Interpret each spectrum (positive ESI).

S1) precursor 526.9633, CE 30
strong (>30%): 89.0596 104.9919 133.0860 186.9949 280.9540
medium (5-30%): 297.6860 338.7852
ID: Low-mass fragments fit 133.0860 C6H13O3+, 89.0596 C4H9O2+. No confident formula. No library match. The spectrum may be mixed. Retention 26.4 min.

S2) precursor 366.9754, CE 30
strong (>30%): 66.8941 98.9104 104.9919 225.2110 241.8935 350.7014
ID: Reads as inorganic or metal-containing ion. Estimated probability 0.65. The spectrum may be mixed. Retention 26.4 min.

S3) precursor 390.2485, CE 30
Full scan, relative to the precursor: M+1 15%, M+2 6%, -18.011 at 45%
strong (>30%): 88.1120 [C5H14N+] 149.0238 [C8H5O3+]
medium (5-30%): 50.1443 67.2397 80.1558 99.8488 164.0380
ID: Tentative composition C19H36NO7+. A better scan would help confirm this. Estimated probability 0.77. Retention 26.4 min.

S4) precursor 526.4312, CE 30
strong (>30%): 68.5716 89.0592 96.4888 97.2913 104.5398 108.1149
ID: Composition C27H60NO8+; not identified further. A better scan would help confirm this. Much of the strong signal is not assigned to this ion. The spectrum may be mixed. Retention 26.4 min.

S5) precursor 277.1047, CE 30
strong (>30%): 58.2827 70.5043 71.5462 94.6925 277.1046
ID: Tentative composition C13H18NaO5+. Another ion of the same compound would help confirm this. Much of the strong signal is not assigned to this ion. The spectrum may be mixed. Retention 26.4 min.

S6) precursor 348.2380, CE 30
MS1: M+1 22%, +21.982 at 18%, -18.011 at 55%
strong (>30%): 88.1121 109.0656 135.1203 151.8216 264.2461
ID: Tentative composition C17H34NO6+. Another ion of the same compound would help confirm this. Much of the strong signal is not assigned to this ion. Retention 26.4 min.

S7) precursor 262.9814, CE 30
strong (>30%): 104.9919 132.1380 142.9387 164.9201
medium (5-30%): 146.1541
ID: No confident formula. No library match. The spectrum may be mixed. Retention 26.4 min.

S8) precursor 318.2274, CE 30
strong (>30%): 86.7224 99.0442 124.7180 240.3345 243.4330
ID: Composition C16H32NO5+; not identified further. A better scan would help confirm this. Much of the strong signal is not assigned to this ion. The spectrum may be mixed. Retention 26.5 min.

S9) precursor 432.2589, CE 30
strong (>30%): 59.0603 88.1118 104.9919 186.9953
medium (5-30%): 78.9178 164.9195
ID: Low-mass fragments fit 88.1118 C5H14N+, 59.0603 C2H7N2+. No confident formula. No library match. The spectrum may be mixed. Retention 26.5 min.

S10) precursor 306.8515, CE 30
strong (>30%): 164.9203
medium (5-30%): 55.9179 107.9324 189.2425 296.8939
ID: Reads as inorganic or metal-containing ion. Estimated probability 0.65. The spectrum may be mixed. Retention 26.5 min.

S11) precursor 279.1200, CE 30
strong (>30%): 149.0230 [C8H5O3+] 279.1212 [C13H20NaO5+ precursor]
medium (5-30%): 165.7927 237.7535
ID: C13H20NaO5+; most likely C13H20O5 as [M+Na]+. No structure assigned. Another ion of the same compound would help confirm this. Estimated probability 0.88. The spectrum may be mixed. Retention 26.5 min.

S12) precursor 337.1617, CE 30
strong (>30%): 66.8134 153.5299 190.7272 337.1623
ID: Tentative composition C16H26NaO6+. Another ion of the same compound would help confirm this. Much of the strong signal is not assigned to this ion. The spectrum may be mixed. Retention 26.6 min.

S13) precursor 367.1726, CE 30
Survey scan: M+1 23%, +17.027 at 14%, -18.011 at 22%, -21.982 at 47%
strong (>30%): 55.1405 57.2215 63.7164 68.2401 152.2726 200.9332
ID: Composition C17H28NaO7+; not identified further. Another ion of the same compound would help confirm this. Much of the strong signal is not assigned to this ion. Retention 26.7 min.

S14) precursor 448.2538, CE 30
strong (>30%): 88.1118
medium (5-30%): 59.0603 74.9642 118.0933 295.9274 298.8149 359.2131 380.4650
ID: Low-mass fragments fit 88.1118 C5H14N+, 59.0603 C2H7N2+. No confident formula. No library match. The spectrum may be mixed. Retention 26.8 min.

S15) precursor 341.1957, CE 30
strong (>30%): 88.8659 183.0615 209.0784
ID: Tentative composition C18H29O6+. A better scan would help confirm this. Much of the strong signal is not assigned to this ion. The spectrum may be mixed. Retention 26.8 min.

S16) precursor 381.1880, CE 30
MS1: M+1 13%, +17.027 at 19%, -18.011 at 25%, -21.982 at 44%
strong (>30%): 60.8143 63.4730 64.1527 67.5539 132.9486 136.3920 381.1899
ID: Tentative composition C18H30NaO7+. Another ion of the same compound would help confirm this. Much of the strong signal is not assigned to this ion. Retention 26.8 min.

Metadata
Instrument: Thermo Orbitrap ID-X Tribrid
Study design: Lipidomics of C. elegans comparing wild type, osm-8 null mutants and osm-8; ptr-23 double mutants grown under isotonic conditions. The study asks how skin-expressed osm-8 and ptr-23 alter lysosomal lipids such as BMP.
Sample metadata: run type: pooled QC; method: positive mode lipidomics, C18; chromatography: Reversed phase; Thermo Accucore Vanquish C18+ UHPLC (100 x 2.1mm, 1.5um); material: Worms
Study: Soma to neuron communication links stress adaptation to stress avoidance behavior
